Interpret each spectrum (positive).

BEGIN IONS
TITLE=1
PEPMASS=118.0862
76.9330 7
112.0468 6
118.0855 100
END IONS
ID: Ion formula C5H12NO2+; adduct and structure open. This scan alone may not settle the call. RT 732 s.

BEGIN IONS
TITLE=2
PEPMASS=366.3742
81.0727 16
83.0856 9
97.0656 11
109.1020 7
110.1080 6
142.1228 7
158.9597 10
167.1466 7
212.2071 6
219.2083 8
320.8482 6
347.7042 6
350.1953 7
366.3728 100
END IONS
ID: Ion formula C24H48NO+; adduct and structure open. This scan alone may not settle the call. RT 734 s.

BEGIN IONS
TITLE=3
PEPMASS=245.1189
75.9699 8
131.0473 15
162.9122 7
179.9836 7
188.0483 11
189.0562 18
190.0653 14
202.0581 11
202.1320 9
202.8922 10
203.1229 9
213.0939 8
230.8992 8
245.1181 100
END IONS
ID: Tentative composition C15H17O3+. This scan alone may not settle the call. RT 740 s.

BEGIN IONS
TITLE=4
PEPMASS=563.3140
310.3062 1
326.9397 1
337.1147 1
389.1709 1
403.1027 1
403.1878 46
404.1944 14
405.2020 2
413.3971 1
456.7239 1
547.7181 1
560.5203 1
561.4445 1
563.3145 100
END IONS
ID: Ranked ion formulas (unconfirmed): C33H43N2O6+ 0.09. RT 742 s.

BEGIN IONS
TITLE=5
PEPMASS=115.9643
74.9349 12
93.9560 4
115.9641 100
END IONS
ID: Reads as inorganic or metal-containing ion. Estimated probability 0.80. RT 742 s.

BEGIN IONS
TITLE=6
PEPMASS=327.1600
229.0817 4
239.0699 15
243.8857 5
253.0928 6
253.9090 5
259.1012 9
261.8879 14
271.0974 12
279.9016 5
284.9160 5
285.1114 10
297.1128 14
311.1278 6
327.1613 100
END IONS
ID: C20H23O4+; most likely C20H22O4 as [M+H]+. No structure assigned. RT 744 s.

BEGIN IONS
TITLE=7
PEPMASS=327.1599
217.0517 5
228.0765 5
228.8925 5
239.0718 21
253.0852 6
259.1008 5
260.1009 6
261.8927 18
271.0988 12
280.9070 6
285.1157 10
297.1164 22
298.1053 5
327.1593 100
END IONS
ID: C20H23O4+; most likely C20H22O4 as [M+H]+. No structure assigned. RT 745 s.

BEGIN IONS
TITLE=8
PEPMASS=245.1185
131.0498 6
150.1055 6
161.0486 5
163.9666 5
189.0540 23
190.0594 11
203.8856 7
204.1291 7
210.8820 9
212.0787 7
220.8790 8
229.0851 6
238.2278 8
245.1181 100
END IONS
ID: [M+H]+ of C15H16O3; a weak lead is Osthole, COc1ccc2ccc(=O)oc2c1CC=C(C)C or something close to it. RT 745 s.

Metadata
Organism: Citrus sinensis
Mass spectrometer: maXis 4G
Preparation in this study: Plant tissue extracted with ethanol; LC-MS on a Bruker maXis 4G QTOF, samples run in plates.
Hlb disease rating: 4
Strain: Parson Brown
Genotype: rootstock: Sour Orange
Material: Roots
Health: Sick
Title: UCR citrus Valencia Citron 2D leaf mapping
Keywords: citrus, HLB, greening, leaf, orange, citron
